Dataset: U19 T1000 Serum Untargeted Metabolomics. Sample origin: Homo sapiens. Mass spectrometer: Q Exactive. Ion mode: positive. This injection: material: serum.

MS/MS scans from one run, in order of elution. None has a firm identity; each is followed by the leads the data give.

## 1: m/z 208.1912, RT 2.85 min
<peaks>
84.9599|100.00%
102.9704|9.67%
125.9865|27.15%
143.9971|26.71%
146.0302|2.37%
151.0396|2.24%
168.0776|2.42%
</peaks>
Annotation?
Best ion formula, uncertain: C10H26NO3+. This spectrum alone may not be enough to confirm it. Much of the strong signal is not assigned to this ion.

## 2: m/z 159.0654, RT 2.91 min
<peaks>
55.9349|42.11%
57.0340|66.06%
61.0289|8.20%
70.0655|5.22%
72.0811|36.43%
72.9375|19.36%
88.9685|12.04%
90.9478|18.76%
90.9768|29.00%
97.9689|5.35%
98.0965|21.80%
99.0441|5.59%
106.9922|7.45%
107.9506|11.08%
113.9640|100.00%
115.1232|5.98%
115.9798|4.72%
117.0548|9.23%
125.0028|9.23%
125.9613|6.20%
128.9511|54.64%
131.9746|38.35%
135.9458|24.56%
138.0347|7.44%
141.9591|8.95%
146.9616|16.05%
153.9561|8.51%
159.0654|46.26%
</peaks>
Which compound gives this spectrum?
Composition C7H11O4+; not identified further. This scan alone may not settle the call. Much of the strong signal is not assigned to this ion.

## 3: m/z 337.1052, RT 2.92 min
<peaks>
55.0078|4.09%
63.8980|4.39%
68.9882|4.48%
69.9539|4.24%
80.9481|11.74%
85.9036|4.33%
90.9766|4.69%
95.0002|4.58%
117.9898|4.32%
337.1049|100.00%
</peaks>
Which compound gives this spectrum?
Composition C18H18NaO5+; not identified further. Another ion of the same compound would help confirm this.

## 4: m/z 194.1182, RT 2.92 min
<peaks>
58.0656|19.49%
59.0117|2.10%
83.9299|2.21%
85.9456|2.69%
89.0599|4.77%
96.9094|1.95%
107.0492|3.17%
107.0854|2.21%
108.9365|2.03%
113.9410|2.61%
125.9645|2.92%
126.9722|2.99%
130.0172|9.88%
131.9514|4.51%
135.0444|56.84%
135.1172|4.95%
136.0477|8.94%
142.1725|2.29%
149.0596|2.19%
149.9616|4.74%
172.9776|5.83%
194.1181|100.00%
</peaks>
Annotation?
Best ion formula, uncertain: C11H16NO2+.
Structure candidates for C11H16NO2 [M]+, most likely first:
  (3-carboxyphenyl)methyl-trimethylazanium, C[N+](C)(C)Cc1cccc(C(=O)O)c1 0.39
  (4-carboxyphenyl)methyl-trimethylazanium, C[N+](C)(C)Cc1ccc(C(=O)O)cc1 0.05
  none of these 0.56
Assigned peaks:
  58.0656 = C3H8N+
  107.0492 = C7H7O+
  135.0444 = C8H7O2+
  135.1172 = C10H15+
  194.1181 = C11H16NO2+ (precursor)

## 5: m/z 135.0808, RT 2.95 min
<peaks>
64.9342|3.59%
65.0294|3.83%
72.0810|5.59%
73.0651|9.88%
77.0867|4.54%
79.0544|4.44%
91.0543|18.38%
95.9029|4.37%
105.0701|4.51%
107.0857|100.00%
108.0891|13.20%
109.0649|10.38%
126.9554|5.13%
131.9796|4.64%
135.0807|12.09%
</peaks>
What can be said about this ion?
C9H11O+; most likely C9H10O as [M+H]+. No structure assigned.
Structure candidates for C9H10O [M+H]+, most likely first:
  3,4-Dimethylbenzaldehyde, Cc1ccc(C=O)cc1C 0.15
  2,4-Dimethylbenzaldehyde, Cc1ccc(C=O)c(C)c1 0.07
  3,5-Dimethylbenzaldehyde, Cc1cc(C)cc(C=O)c1 0.04
  none of these 0.74
Assigned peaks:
  79.0544 = C6H7+
  91.0543 = C7H7+
  105.0701 = C8H9+
  107.0857 = C8H11+
  109.0649 = C7H9O+
  135.0807 = C9H11O+ (precursor)

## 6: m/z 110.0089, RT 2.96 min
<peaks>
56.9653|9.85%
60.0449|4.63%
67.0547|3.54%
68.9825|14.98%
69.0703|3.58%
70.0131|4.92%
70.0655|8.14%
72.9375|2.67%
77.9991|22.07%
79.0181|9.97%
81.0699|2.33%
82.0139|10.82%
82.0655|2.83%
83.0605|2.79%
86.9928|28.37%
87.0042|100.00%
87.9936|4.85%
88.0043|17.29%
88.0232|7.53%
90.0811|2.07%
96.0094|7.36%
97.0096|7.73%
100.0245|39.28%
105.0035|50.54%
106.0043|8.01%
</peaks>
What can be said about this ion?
Reads as magnesium adduct ion (MgC3H4NO2+).

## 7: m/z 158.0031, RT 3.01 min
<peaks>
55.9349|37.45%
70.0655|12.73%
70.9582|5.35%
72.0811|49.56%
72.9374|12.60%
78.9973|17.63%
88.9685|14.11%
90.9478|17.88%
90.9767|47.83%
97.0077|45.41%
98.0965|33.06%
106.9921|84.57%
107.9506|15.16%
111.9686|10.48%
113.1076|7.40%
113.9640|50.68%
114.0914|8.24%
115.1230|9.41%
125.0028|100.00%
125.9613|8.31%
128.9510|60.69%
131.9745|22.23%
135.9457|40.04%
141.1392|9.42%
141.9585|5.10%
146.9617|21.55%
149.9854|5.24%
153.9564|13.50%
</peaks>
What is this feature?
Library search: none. No confident formula.

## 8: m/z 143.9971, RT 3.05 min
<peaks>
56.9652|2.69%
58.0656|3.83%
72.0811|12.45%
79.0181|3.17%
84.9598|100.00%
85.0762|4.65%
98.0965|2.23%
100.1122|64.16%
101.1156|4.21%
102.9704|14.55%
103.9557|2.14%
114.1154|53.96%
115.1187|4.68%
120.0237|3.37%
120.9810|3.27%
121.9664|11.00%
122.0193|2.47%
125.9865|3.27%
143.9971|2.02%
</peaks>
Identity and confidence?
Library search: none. No confident formula.

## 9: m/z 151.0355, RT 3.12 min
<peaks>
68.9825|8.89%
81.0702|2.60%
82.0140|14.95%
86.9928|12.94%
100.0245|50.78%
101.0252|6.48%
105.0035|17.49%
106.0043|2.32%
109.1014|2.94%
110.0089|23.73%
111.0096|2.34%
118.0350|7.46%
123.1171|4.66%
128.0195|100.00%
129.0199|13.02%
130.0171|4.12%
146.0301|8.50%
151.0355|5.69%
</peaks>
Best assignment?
Reads as magnesium adduct ion (MgC5H7N2O2+).

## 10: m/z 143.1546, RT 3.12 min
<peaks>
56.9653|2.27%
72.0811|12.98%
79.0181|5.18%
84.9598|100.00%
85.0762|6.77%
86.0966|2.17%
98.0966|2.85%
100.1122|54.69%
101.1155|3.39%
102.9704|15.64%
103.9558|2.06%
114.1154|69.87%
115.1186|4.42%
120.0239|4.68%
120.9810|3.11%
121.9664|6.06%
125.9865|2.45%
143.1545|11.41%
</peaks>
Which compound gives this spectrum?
C8H19N2+; most likely C8H18N2 as [M+H]+. No structure assigned.
Assigned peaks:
  72.0811 = C4H10N+
  85.0762 = C4H9N2+
  100.1122 = C6H14N+
  143.1545 = C8H19N2+ (precursor)

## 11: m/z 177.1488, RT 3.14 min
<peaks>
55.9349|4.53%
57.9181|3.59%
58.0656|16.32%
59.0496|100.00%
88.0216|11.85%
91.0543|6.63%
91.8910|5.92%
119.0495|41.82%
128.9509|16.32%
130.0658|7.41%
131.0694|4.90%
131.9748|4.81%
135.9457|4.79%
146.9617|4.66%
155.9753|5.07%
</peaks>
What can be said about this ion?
C9H21O3+; most likely C9H20O3 as [M+H]+. No structure assigned.
Structure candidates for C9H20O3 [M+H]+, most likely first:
  1-(1-propoxypropan-2-yloxy)propan-2-ol, CCCOCC(C)OCC(C)O 0.21
  none of these 0.79
Assigned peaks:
  59.0496 = C3H7O+

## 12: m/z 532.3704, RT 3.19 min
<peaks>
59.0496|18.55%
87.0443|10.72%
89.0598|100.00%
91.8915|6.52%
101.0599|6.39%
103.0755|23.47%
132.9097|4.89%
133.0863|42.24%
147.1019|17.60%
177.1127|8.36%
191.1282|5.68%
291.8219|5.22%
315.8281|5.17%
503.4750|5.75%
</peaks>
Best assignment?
C24H54NO11+; most likely C24H50O11 as [M+NH4]+. No structure assigned.
Structure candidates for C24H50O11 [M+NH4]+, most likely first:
  COCCOCCOCCOCCOCCOCCOCCOCCOCCOCCOC(C)C 0.17
  none of these 0.83
Assigned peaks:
  59.0496 = C3H7O+
  87.0443 = C4H7O2+
  89.0598 = C4H9O2+
  101.0599 = C5H9O2+
  103.0755 = C5H11O2+
  133.0863 = C6H13O3+
  147.1019 = C7H15O3+
  177.1127 = C8H17O4+
  191.1282 = C9H19O4+

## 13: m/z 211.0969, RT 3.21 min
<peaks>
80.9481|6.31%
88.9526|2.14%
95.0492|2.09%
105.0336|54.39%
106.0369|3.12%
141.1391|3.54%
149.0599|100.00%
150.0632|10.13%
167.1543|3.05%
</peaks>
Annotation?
[M+H]+ of C11H14O4, probably 2-(2-Hydroxyethoxy)ethyl benzoate, O=C(OCCOCCO)c1ccccc1.
Structure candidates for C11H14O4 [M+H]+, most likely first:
  2-(2-Hydroxyethoxy)ethyl benzoate, O=C(OCCOCCO)c1ccccc1 0.75
  none of these 0.25
Assigned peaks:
  105.0336 = C7H5O+ benzoyl
  149.0599 = C9H9O2+ (*CCOC(=O)c1ccccc1)

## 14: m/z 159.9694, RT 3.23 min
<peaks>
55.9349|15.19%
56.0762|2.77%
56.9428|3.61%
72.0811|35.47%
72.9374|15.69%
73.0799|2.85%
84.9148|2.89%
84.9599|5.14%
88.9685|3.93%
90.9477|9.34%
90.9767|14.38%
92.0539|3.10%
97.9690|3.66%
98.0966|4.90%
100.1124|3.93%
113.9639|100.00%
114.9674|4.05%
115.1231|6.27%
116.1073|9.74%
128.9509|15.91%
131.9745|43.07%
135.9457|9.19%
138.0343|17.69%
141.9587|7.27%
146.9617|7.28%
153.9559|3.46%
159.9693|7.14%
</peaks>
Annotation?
Reads as inorganic or metal-containing ion.

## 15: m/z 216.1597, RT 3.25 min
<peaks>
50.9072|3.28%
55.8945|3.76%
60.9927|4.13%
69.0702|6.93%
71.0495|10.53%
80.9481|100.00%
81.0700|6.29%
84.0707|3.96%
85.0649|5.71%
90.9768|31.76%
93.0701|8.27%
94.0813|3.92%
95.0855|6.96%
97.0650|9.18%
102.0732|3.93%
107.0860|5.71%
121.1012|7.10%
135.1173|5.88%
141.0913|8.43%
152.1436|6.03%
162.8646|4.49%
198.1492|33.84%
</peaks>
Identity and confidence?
Composition C11H22NO3+; not identified further. Much of the strong signal is not assigned to this ion.

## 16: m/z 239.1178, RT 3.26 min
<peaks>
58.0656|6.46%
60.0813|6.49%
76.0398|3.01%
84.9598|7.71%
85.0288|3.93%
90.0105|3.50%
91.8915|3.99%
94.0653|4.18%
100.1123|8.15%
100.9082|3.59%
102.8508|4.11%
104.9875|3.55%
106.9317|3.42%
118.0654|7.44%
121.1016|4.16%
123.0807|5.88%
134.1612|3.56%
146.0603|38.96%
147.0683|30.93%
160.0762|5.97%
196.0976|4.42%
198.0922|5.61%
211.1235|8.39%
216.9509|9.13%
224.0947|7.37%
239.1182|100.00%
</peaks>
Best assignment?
C15H15N2O+; most likely C15H14N2O as [M+H]+. No structure assigned. This scan alone may not settle the call.
Structure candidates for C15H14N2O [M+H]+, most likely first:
  Semaxanib, Cc1cc(C)c(C=C2C(O)=Nc3ccccc32)[nH]1 0.11
  none of these 0.89
Assigned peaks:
  58.0656 = C3H8N+
  94.0653 = C6H8N+
  118.0654 = C8H8N+
  123.0807 = C8H11O+
  146.0603 = C9H8NO+
  147.0683 = C9H9NO+•
  160.0762 = C10H10NO+
  198.0922 = C13H12NO+
  211.1235 = C14H15N2+
  224.0947 = C14H12N2O+•
  239.1182 = C15H15N2O+ (precursor)

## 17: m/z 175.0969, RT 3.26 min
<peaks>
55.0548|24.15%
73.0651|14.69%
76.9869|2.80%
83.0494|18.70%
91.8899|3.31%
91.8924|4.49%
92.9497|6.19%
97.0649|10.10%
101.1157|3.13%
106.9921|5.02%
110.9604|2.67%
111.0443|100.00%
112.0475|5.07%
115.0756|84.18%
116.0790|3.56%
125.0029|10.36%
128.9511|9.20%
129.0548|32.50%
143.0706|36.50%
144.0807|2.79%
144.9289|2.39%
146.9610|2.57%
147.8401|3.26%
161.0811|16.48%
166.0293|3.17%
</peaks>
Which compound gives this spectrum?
[M+H]+ of C8H14O4, probably Dimethyl adipate, COC(=O)CCCCC(=O)OC.
Structure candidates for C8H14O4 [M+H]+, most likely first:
  Dimethyl adipate, COC(=O)CCCCC(=O)OC 0.77
  none of these 0.23
Assigned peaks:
  55.0548 = C4H7+
  73.0651 = C4H9O+
  83.0494 = C5H7O+
  97.0649 = C6H9O+
  111.0443 = C6H7O2+
  115.0756 = C6H11O2+ (*CCCCC(=O)OC)
  129.0548 = C6H9O3+
  143.0706 = C7H11O3+
  161.0811 = C7H13O4+

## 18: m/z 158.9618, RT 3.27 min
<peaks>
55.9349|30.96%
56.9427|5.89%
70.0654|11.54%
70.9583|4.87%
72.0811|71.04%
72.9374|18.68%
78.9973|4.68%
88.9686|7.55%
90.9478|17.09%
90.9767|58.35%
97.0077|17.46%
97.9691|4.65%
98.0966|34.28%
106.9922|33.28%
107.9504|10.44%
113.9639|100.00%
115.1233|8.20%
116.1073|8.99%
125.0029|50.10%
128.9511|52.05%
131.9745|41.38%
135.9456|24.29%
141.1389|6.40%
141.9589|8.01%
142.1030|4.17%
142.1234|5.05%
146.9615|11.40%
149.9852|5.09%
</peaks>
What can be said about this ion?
Reads as inorganic or metal-containing ion.

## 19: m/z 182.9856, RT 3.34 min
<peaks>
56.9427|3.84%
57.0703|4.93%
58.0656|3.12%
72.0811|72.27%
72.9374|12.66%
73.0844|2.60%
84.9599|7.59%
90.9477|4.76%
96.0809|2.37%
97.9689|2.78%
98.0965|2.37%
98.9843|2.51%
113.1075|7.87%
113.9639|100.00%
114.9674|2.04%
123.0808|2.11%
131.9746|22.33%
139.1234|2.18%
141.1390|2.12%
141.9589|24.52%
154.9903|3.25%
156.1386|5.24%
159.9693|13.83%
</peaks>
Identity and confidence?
Reads as iron adduct ion (FeC5H7N2O2+).
